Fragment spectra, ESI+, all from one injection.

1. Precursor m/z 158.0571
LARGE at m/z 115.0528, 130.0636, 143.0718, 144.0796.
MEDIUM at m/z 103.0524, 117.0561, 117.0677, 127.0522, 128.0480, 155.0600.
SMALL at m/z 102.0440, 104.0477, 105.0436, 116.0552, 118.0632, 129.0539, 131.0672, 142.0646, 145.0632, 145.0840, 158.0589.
Small ions: 130.0636 C9H8N+, 128.0480 C9H6N+, 115.0528 C9H7+. Possible markers: 130.0636 (indole methylene). No formula scored well. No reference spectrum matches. Eluted at 100 s.

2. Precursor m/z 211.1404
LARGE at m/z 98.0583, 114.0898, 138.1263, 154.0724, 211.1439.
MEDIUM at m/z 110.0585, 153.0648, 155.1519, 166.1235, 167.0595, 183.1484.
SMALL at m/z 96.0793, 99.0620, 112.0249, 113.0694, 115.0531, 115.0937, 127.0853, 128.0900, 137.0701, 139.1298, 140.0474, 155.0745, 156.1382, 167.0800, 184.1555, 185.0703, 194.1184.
No formula scored well. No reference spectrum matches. Eluted at 245 s.

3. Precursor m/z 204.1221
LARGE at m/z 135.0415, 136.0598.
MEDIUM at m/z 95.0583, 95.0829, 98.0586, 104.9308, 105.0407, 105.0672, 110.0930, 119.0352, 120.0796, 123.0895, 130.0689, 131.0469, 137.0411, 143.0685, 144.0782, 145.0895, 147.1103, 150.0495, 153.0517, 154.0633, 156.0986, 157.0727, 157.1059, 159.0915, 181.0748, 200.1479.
Ion formula C9H18NO4+; adduct and structure open. Much of the strong signal is not assigned to this ion. Eluted at 246 s.

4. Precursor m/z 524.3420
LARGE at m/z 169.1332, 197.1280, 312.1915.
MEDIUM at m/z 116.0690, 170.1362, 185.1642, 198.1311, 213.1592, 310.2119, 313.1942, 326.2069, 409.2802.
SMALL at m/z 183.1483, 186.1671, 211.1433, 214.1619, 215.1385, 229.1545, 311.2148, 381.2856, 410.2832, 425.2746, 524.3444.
Ion formula C26H46N5O6+; adduct and structure open. A better scan would help confirm this. Eluted at 294 s.

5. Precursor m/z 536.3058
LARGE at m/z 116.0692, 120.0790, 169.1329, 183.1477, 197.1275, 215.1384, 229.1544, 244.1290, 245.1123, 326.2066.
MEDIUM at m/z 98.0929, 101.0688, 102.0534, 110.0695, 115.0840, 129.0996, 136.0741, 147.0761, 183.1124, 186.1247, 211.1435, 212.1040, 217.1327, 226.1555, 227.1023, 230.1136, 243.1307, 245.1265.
Tentative composition C26H42N5O7+. A better scan would help confirm this. Confidence 0.90. Eluted at 354 s.
Peaks: 102.0534 C4H8NO2+; 110.0695 C5H8N3+; 116.0692 C5H10NO2+; 120.0790 C8H10N+; 136.0741 C8H10NO+; 147.0761 C5H11N2O3+; 169.1329 C9H17N2O+; 183.1477 C10H19N2O+; 197.1275 C10H17N2O2+; 212.1040 C12H12N4+•; 217.1327 C13H17N2O+; 243.1307 C9H17N5O3+•; 245.1265 C14H17N2O2+

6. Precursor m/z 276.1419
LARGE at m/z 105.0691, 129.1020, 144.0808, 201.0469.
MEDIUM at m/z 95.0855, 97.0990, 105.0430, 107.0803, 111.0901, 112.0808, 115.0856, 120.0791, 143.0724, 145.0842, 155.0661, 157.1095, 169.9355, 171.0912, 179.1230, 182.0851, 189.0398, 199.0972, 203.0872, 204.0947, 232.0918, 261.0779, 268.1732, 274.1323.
Small ions: 115.0856 C5H11N2O+, 111.0901 C6H11N2+, 107.0803 C3H11N2O2+, 105.0691 C8H9+. No formula scored well. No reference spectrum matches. Eluted at 380 s.

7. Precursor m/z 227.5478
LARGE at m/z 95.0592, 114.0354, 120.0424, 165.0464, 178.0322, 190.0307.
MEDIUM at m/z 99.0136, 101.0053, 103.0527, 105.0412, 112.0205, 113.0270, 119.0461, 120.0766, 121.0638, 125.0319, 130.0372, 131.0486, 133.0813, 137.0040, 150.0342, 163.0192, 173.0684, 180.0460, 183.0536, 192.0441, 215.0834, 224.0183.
No formula scored well. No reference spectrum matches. Eluted at 397 s.

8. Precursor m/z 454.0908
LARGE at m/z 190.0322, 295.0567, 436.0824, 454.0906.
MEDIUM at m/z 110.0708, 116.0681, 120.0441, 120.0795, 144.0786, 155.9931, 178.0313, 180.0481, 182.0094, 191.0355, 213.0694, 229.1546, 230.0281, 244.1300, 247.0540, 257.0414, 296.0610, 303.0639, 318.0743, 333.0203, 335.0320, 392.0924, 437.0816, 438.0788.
Ion formula C19H24N3O4S3+; adduct and structure open. Eluted at 398 s.

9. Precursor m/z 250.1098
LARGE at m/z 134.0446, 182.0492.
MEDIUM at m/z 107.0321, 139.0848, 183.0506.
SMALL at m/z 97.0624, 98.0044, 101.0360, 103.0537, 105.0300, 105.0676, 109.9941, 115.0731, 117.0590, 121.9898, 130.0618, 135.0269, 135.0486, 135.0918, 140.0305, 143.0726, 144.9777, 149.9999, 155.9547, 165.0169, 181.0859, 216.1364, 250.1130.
Tentative composition C11H16N5S+. A better scan would help confirm this. Eluted at 401 s.

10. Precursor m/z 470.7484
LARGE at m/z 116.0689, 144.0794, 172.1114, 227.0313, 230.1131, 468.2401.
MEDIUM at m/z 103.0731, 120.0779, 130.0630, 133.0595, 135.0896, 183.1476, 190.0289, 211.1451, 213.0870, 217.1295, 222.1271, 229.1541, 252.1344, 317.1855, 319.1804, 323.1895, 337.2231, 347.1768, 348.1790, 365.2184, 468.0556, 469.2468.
Small ions: 144.0794 C10H10N+. No formula scored well. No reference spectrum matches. Eluted at 413 s.

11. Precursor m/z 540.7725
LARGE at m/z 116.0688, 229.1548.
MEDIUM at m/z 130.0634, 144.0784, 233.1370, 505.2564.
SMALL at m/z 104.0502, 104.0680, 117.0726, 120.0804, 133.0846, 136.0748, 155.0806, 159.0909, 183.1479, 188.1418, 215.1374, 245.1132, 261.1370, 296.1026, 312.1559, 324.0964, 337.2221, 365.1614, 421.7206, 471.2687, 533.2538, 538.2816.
Small ions: 159.0909 C10H11N2+, 155.0806 C7H11N2O2+, 136.0748 C8H10NO+, 133.0846 C6H13O3+, 130.0634 C9H8N+, 120.0804 C8H10N+. No formula scored well. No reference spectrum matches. Eluted at 431 s.

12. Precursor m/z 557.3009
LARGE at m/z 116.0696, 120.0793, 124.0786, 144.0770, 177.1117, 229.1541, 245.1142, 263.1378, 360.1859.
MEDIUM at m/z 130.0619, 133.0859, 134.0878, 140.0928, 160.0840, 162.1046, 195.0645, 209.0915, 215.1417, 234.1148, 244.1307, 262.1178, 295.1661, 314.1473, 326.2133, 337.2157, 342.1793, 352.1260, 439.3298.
Small ions: 120.0793 C8H10N+, 116.0696 C5H10NO2+. Possible markers: 120.0793 (phenylalanine immonium). No formula scored well. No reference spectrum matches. Eluted at 442 s.

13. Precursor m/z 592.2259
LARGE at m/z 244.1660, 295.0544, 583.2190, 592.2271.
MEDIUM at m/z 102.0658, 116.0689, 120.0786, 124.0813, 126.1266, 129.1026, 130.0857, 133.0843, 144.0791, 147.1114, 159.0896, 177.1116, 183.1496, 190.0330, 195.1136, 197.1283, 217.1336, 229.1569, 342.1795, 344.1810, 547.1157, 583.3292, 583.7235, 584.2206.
Small ions: 147.1114 C6H15N2O2+, 144.0791 C10H10N+, 130.0857 C6H12NO2+, 126.1266 C8H16N+. No formula scored well. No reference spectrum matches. Eluted at 450 s.

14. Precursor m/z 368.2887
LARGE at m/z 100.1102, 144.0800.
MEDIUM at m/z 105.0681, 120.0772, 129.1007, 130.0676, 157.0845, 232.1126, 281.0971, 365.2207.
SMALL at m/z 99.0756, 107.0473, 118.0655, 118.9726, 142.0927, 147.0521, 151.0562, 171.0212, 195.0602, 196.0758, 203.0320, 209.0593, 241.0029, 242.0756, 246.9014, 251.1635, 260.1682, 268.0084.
Small ions: 157.0845 C8H13O3+, 144.0800 C10H10N+. No formula scored well. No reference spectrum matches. Eluted at 458 s.

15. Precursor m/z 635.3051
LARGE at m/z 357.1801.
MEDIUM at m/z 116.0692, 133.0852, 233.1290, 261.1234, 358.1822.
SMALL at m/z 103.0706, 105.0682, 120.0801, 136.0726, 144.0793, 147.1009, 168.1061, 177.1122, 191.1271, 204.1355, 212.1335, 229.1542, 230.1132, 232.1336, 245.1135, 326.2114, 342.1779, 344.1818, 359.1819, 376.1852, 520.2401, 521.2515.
Tentative composition C34H43N4O8+. This spectrum alone may not be enough to confirm it. Confidence 0.55. Eluted at 461 s.
Peaks: 116.0692 C5H10NO2+; 144.0793 C10H10N+; 357.1801 C23H23N3O+•; 520.2401 C29H34N3O6+

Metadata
Organism or sample type: Xenorhabdus
MS platform: impact
Preparation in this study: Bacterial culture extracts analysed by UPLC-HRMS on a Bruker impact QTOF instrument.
Data set: Xenorhabdus Photorhabdus GoetheUni
